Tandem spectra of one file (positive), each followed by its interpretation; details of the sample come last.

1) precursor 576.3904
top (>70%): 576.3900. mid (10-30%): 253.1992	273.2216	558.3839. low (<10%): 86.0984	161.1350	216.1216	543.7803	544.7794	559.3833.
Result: Composition C33H54NO7+; not identified further. This scan alone may not settle the call. tR 274 s.

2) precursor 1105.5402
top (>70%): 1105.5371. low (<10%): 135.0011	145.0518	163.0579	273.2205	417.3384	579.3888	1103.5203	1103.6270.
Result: Tentative composition C51H86NaO24+. This scan alone may not settle the call. tR 276 s.

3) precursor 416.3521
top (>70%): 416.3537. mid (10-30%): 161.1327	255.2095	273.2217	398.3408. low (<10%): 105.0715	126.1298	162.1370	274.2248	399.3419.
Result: Composition C27H46NO2+; not identified further. May be an in-source fragment. tR 278 s.

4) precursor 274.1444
top (>70%): 135.0441 [C8H7O2+ methylenedioxybenzyl or methoxybenzoyl]. mid (10-30%): 124.0761 [C7H10NO+ (*C=CC(=O)N1CCCC1)]	136.0466	274.1460 [C16H20NO3+ (precursor)]. low (<10%): 84.9611	230.9542	272.1931.
Result: Likely Piperamide-C5:1, O=C(C=CCCc1ccc2c(c1)OCO2)N1CCCC1 (C16H19NO3, [M+H]+). tR 338 s.
Chance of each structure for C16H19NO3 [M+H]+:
- Piperamide-C5:1, O=C(C=CCCc1ccc2c(c1)OCO2)N1CCCC1 (0.70)
- not listed (0.30)

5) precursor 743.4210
top (>70%): 271.2426 [C20H31+]. high (30-70%): 85.0293 [C4H5O2+]	129.0551 [C6H9O3+]	147.0656 [C6H11O4+]	149.1326 [C11H17+]	215.1797 [C16H23+]	269.2266 [C20H29+]	399.2906 [C26H39O3+]	417.2987. mid (10-30%): 161.1338.
Result: Likely formula C38H62O14 ([M+H]+, ion C38H63O14+). tR 345 s.

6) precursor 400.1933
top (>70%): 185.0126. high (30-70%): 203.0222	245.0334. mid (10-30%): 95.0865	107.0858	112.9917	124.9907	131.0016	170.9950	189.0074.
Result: Reads as metal adduct ion. tR 345 s.

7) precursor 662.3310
top (>70%): 359.2586 [C23H35O3+]. mid (10-30%): 117.0707 [C9H9+]	147.1156	188.0920 [C8H14NO4+]	220.0364 [C7H11NO5P+]	360.2578	622.0281. low (<10%): 131.0849 [C10H11+]	133.1004 [C10H13+]	268.0604 [C15H10NO4+].
Result: Likely formula C31H52NO12P ([M+H]+, ion C31H53NO12P+). Likely class: Glycerophospholipids. tR 381 s.
Chance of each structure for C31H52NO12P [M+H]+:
- CCC=CCC=CCC=CCC=CCC=CCCCC(=O)OC(CO)COP(=O)(O)OCCNCC1(O)OCC(O)C(O)C1O (in silico) (0.18)
- CCC=CCC=CCC=CCC=CCC=CCCCC(=O)OCC(O)COP(=O)(O)OCCNCC1(O)OCC(O)C(O)C1O (in silico) (0.05)
- not listed (0.77)

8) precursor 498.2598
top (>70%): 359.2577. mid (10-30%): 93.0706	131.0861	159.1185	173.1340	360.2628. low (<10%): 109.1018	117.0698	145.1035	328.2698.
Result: Composition C23H42NNaO7P+; not identified further. This scan alone may not settle the call. tR 388 s.

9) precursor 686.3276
top (>70%): 385.2746 [C25H37O3+]. high (30-70%): 326.0616 [C8H18NNaO9P+]. mid (10-30%): 188.0918 [C8H14NO4+]	206.0197 [C4H10NNaO5P+]	220.0362 [C11H8O5+•]	290.0407 [C8H14NNaO7P+]	386.2791	481.2301	686.3239 [C31H54NNaO12P+ (precursor)]. low (<10%): 308.0485.
Result: Likely formula C31H54NO12P ([M+Na]+, ion C31H54NNaO12P+). Another ion of the same compound would help confirm this. tR 398 s.

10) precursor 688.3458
top (>70%): 385.2738 [C25H37O3+]. high (30-70%): 290.0394	326.0622	386.2779. mid (10-30%): 206.0195	220.0360 [C11H8O5+•]	481.2327 [C24H35NO9+•]	686.3280. low (<10%): 228.0824	308.0526 [C10H15NO8P+].
Result: Tentatively CCC=CCC=CCC=CCC=CCC=CCC=CCCC(=O)OC(CO)COP(=O)(O)OCCNCC1(O)OCC(O)C(O)C1O or a related isomer (C33H54NO12P, [M+H]+). This scan alone may not settle the call. tR 399 s.
Chance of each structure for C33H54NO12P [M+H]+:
- CCC=CCC=CCC=CCC=CCC=CCC=CCCC(=O)OC(CO)COP(=O)(O)OCCNCC1(O)OCC(O)C(O)C1O (0.27)
- CCC=CCC=CCC=CCC=CCC=CCC=CCCC(=O)OCC(O)COP(=O)(O)OCCNCC1(O)OCC(O)C(O)C1O (0.24)
- not listed (0.49)

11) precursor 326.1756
top (>70%): 98.0604 [C5H8NO+ (*C(=O)N1CCCC1)]	131.0490 [C9H7O+]. high (30-70%): 103.0550 [C8H7+]	165.1149 [C10H15NO+•]. mid (10-30%): 150.0902	161.0598 [C10H9O2+ (*CC=Cc1ccc2c(c1)OCO2)]	326.1765 [C20H24NO3+ (precursor)]. low (<10%): 70.0678	132.0520	308.2903.
Result: Likely O=C(C=CC=CCCC=Cc1ccc2c(c1)OCO2)N1CCCC1 (C20H23NO3, [M+H]+). tR 404 s.
Chance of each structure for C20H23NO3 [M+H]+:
- O=C(C=CC=CCCC=Cc1ccc2c(c1)OCO2)N1CCCC1 (0.70)
- not listed (0.30)

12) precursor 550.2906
top (>70%): 120.9668	164.0090 [C2H8NNaO4P+]	387.2899 [C25H39O3+]. high (30-70%): 409.2742 [C23H40NO3P+•]	507.2476 [C25H41NaO7P+]. mid (10-30%): 195.0041 [C3H9NaO6P+]	388.2946	410.2745	508.2515	550.2896 [C27H46NNaO7P+ (precursor)].
Result: Probably LPE 22:5, C27H46NO7P, as [M+Na]+. tR 415 s.

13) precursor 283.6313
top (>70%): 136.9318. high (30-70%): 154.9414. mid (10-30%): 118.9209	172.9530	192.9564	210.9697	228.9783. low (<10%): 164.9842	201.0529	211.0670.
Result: Reads as inorganic or metal-containing ion. tR 415 s.

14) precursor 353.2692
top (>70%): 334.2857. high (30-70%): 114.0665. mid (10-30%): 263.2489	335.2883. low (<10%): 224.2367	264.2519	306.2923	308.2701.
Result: Composition C21H37O4+; not identified further. This scan alone may not settle the call. Some main peaks are unassigned, so the spectrum may be mixed. tR 417 s.

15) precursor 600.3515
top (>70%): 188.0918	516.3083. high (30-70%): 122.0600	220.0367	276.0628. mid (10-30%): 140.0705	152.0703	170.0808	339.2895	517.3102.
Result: Small ions: 140.0705 C7H10NO2+, 122.0600 C7H8NO+. No formula scored well. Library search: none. tR 421 s.

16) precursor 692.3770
top (>70%): 389.3056 [C25H41O3+]. mid (10-30%): 220.0376 [C7H11NO5P+]	390.3079. low (<10%): 188.0926 [C8H14NO4+]	391.3090.
Result: Likely formula C33H58NO12P ([M+H]+, ion C33H59NO12P+). tR 423 s.
Chance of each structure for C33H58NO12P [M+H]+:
- CCCCCC=CCC=CCC=CCC=CCCCCCC(=O)OC(CO)COP(=O)(O)OCCNCC1(O)OCC(O)C(O)C1O (in silico) (0.11)
- CCCCCC=CCC=CCC=CCC=CCCCCCC(=O)OCC(O)COP(=O)(O)OCCNCC1(O)OCC(O)C(O)C1O (in silico) (0.03)
- not listed (0.86)

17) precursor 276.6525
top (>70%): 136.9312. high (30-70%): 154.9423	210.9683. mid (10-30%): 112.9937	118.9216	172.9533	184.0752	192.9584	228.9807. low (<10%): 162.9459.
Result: Reads as inorganic or metal-containing ion. tR 425 s.

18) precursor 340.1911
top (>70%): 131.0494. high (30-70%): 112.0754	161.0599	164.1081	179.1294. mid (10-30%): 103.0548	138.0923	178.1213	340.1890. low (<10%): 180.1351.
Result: Small ions: 112.0754 C6H10NO+, 103.0548 C8H7+. No formula scored well. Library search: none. tR 429 s.

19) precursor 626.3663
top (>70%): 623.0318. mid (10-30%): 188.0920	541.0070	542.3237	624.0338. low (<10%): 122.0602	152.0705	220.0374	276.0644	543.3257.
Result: Small ions: 152.0705 C8H10NO2+, 122.0602 C7H8NO+. No formula scored well. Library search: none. tR 429 s.

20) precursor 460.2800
top (>70%): 417.2373 [C19H39NaO6P+]. high (30-70%): 176.9920 [C3H7NaO5P+]. mid (10-30%): 337.2731	399.2252	418.2398. low (<10%): 120.9653	177.9962	195.0029 [C3H9NaO6P+]	419.2443.
Result: A weak lead: LPE O-16:1, C21H44NO6P, [M+Na]+. tR 432 s.

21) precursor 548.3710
top (>70%): 184.0737 [C5H15NO4P+]. mid (10-30%): 441.2060	459.2206. low (<10%): 104.1090	125.0002 [C2H6O4P+]	477.2261	486.2601	502.2667	503.2624.
Result: A weak lead: LPC 20:2, C28H54NO7P, [M+H]+. tR 440 s.

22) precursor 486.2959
top (>70%): 443.2538 [C21H41NaO6P+]. high (30-70%): 176.9923 [C3H7NaO5P+]. mid (10-30%): 425.2432 [C21H39NaO5P+]	444.2564. low (<10%): 145.9980 [C2H6NNaO3P+]	184.0723	363.2844	445.2639	486.2972 [C23H46NNaO6P+ (precursor)].
Result: Probably LPE O-18:2, C23H46NO6P, as [M+Na]+. tR 441 s.

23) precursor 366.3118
top (>70%): 334.2856 [C20H36N3O+]. mid (10-30%): 263.2487 [C17H31N2+]	335.2888	366.3113 [C21H40N3O2+ (precursor)]. low (<10%): 114.0666 [C4H8N3O+]	306.2909 [C19H36N3+].
Result: Likely formula C21H39N3O2 ([M+H]+, ion C21H40N3O2+). tR 445 s.

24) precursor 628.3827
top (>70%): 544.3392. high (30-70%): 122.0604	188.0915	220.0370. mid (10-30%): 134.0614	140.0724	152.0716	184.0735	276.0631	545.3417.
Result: Small ions: 122.0604 C7H8NO+. No formula scored well. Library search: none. tR 456 s.

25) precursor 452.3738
top (>70%): 452.3726 [C27H50NO4+ (precursor)]. high (30-70%): 85.0290 [C4H5O2+]. mid (10-30%): 184.0722. low (<10%): 129.0806	131.0838	135.1174 [C10H15+]	144.1032	241.1409	432.3287	450.3298.
Result: Composition C27H50NO4+; not identified further. This scan alone may not settle the call. tR 471 s.

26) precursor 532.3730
top (>70%): 473.3022 [C23H47NaO6P+]. high (30-70%): 393.3358 [C25H45O3+]	471.2866. mid (10-30%): 104.1062 [C5H14NO+]	146.9821 [C2H5NaO4P+]	474.3080	532.3756 [C26H56NNaO6P+ (precursor)]. low (<10%): 109.1029	394.3370	472.2910.
Result: Probably LPC O-18:0, C26H56NO6P, as [M+Na]+. tR 472 s.

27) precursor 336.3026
top (>70%): 336.3010 [C20H38N3O+ (precursor)]. mid (10-30%): 139.0743 [C6H9N3O+•]. low (<10%): 126.0661 [C5H8N3O+]	184.0706	266.2850 [C18H36N+]	308.2998.
Result: Tentative composition C20H38N3O+. This scan alone may not settle the call. tR 473 s.

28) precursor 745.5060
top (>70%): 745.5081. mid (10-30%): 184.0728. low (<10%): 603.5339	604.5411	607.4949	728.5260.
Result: Tentative formulas, best first: C38H74NaO12+ (89% of fragment height). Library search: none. tR 541 s.

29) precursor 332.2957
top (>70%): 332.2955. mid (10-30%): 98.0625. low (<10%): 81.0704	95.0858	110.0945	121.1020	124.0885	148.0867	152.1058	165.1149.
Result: Composition C22H38NO+; not identified further. This scan alone may not settle the call. tR 552 s.

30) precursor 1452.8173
top (>70%): 1452.8165 [C68H123N3NaO28+ (precursor)]. low (<10%): 204.0839 [C6H15NNaO5+]	407.1668 [C16H27N2O10+].
Result: Tentatively i-Forssman d18:1/16:0, CCCCCCCCCCCCCC=CC(O)C(COC1OC(CO)C(OC2OC(CO)C(O)C(OC3OC(CO)C(O)C(OC4OC(CO)C(O)C(OC5OC(CO)C(O)C(O)C5NC(C)=O)C4NC(C)=O)C3O)C2O)C(O)C1O)NC(=O)CCCCCCCCCCCCCCC or a related isomer (C68H123N3O28, [M+Na]+). Another ion of the same compound would help confirm this. tR 558 s.

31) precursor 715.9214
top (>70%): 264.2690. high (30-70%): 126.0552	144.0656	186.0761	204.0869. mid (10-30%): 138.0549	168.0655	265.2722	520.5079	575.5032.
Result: Small ions: 168.0655 C8H10NO3+, 144.0656 C6H10NO3+, 138.0549 C7H8NO2+, 126.0552 C6H8NO2+. No formula scored well. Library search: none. tR 559 s.

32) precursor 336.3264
top (>70%): 336.3269 [C22H42NO+ (precursor)]. mid (10-30%): 126.0906 [C7H12NO+]	154.1243. low (<10%): 81.0697 [C6H9+]	83.0858 [C6H11+]	95.0862 [C7H11+]	196.1702 [C12H22NO+]	224.2008 [C14H26NO+]	238.2176 [C15H28NO+]	280.2625.
Result: Tentative composition C22H42NO+. This scan alone may not settle the call. tR 561 s.

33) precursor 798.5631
top (>70%): 184.0730 [C5H15NO4P+]. mid (10-30%): 613.4807 [C32H70O8P+]	737.4712	796.5488. low (<10%): 146.9829	185.0770	599.4332	614.4835	738.4756	780.5549 [C44H79NO8P+].
Result: Probably PC 36:4;O, C44H80NO9P, as [M+H]+. tR 584 s.

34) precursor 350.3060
top (>70%): 140.0701 [C7H10NO2+]	332.2959 [C22H38NO+]. high (30-70%): 304.2999 [C21H38N+]	350.3040 [C22H40NO2+ (precursor)]. mid (10-30%): 94.0641	96.0799	137.0831 [C8H11NO+•]	138.0922 [C8H12NO+]	150.0914 [C9H12NO+]	305.3041.
Result: Likely formula C22H39NO2 ([M+H]+, ion C22H40NO2+). tR 593 s.

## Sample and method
Source given for the study: food metagenome
Instrument: maXis
Preparation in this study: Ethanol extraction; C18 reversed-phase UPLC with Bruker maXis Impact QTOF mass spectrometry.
Material: food
Method: C18 RP-UPLC, Bruker maXis Impact QTOF
Extract: ethanol
Project: ONR - Human Diet - QTOF
Keywords: food
